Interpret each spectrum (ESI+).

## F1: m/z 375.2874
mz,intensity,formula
93.068,6,C7H9+
107.086,13,C8H11+
109.102,13,C8H13+
134.108,8,
135.115,8,C10H15+
155.086,9,C12H11+
157.102,7,C12H13+
160.122,6,
165.160,7,
175.154,8,
178.135,6,
181.121,6,C11H17O2+
187.150,16,C14H19+
191.141,7,C13H19O+
201.164,14,C15H21+
202.162,6,
207.138,16,C13H19O2+
216.183,10,
229.200,7,
235.169,6,C15H23O2+
261.183,9,C17H25O2+
272.162,8,
275.207,9,
301.217,7,C20H29O2+ loss of C4H10O
321.256,7,C24H33+ loss of 3 H2O
339.265,11,C24H35O+ loss of 2 H2O
357.279,100,C24H37O2+ loss of H2O
358.282,32,
Which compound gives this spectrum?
Tentative composition C24H39O3+. Retention time: 321 s.

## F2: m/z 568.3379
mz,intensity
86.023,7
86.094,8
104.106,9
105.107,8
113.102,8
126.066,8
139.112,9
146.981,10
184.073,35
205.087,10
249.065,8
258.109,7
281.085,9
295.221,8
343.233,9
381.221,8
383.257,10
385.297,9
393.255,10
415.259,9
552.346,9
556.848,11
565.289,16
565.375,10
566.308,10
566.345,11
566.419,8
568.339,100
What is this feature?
By mass alone: 104.106 C5H14NO+, 86.023 C3H4NO2+. Commonly read as 104.106 (choline), though other structures fit. Retention time: 342 s.

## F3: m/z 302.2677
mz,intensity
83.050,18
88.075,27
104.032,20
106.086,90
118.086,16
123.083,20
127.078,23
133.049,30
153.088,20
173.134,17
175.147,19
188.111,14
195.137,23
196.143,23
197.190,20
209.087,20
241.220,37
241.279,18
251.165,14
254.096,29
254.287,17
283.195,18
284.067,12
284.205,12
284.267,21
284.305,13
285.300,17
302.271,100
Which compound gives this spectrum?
By mass alone: 118.086 C5H12NO2+, 106.086 C4H12NO2+, 88.075 C4H10NO+. Retention time: 335 s.

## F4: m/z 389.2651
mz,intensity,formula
81.043,10,
106.045,8,
113.060,100,C6H9O2+
121.101,8,C9H13+
157.105,7,
162.101,8,
163.112,11,C11H15O+
177.129,7,C12H17O+
199.151,7,
211.071,11,
213.174,7,
225.116,7,
234.114,7,
249.189,8,
264.180,10,
277.999,8,
313.051,8,
335.212,8,
338.224,7,
343.248,8,
353.248,21,C24H33O2+ loss of 2 H2O
354.234,12,
371.257,10,C24H35O3+ loss of H2O
372.261,13,
373.277,14,
378.187,9,
383.200,8,
389.268,27,C24H37O4+ (precursor)
What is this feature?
Tentative composition C24H37O4+. This ion alone may not settle the call. Retention time: 277 s.

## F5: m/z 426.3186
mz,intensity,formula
158.086,10,
161.133,11,C12H17+
171.119,8,
181.135,11,
197.047,7,
199.145,9,
202.122,8,C13H16NO+
220.063,7,
227.136,7,
227.182,10,C17H23+
228.181,7,
233.075,9,
239.175,14,
240.187,7,
240.231,7,C15H30NO+
241.162,9,
253.164,8,
259.168,9,
293.130,8,
319.244,10,
325.251,7,C23H33O+
355.262,100,C24H35O2+ loss of H9NO3
356.264,37,
373.275,60,C24H37O3+ loss of 2 H2O + NH3
374.273,18,C23H36NO3+ loss of CH8O2
375.279,11,
391.290,10,
426.318,24,C24H44NO5+ (precursor)
Best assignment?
[M+NH4]+ of C24H40O5; a weak lead is cholic acid, CC(CCC(=O)O)C1CCC2C3C(O)CC4CC(O)CCC4(C)C3CC(O)C12C or something close to it. Likely class: Steroids and steroid derivatives. Retention time: 279 s.
Possible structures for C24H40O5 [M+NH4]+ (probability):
cholic acid, CC(CCC(=O)O)C1CCC2C3C(O)CC4CC(O)CCC4(C)C3CC(O)C12C, p=0.08
1,3,12-Trihydroxycholan-24-oic acid, CC(CCC(=O)O)C1CCC2C3CCC4CC(O)CC(O)C4(C)C3CC(O)C12C, p=0.06
1beta,3alpha,7alpha-Trihydroxy-5beta-cholan-24-oic Acid, CC(CCC(=O)O)C1CCC2C3C(O)CC4CC(O)CC(O)C4(C)C3CCC12C, p=0.04
avicholic acid, CC(CCC(=O)O)C1C(O)CC2C3C(O)CC4CC(O)CCC4(C)C3CCC21C, p=0.03
something else, p=0.79

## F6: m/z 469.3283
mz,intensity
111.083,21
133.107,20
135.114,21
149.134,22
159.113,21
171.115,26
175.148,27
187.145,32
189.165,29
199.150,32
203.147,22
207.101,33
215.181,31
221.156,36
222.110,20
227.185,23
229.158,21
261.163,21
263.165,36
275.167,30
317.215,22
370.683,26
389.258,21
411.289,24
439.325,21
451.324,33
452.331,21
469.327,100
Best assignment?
Tentative composition C30H45O4+. Retention time: 316 s.

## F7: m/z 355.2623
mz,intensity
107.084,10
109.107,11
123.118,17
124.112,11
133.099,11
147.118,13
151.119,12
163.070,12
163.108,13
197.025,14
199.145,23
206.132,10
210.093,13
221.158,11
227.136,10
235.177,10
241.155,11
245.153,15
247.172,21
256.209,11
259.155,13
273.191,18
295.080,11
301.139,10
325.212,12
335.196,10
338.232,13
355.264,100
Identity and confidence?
The ion is C24H35O2+. This ion alone may not settle the call. Some main peaks are unassigned, so the spectrum may be mixed. Retention time: 280 s.

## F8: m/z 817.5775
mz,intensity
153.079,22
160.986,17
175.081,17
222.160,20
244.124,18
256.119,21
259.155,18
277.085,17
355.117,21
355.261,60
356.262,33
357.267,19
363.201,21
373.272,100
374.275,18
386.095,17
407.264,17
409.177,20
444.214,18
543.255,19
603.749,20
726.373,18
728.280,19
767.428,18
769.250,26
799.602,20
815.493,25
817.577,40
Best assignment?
Tentative composition C48H81O10+. This ion alone may not settle the call. Retention time: 281 s.

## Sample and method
Study organism: Homo sapiens
MS platform: maXis
Study design: Healthy volunteers wore silver-threaded (X-Static) and non-silver T-shirts in alternating phases over about 11 weeks. Skin swabs from armpits, chest and back, plus shirt swabs, were profiled by LC-MS/MS to see how silver clothing changes skin chemistry and microbiome.
Material: shirt swab
Method: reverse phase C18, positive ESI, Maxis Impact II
Time: Week 11
Title: Lululemon clothes study
Tags: clothes, beauty
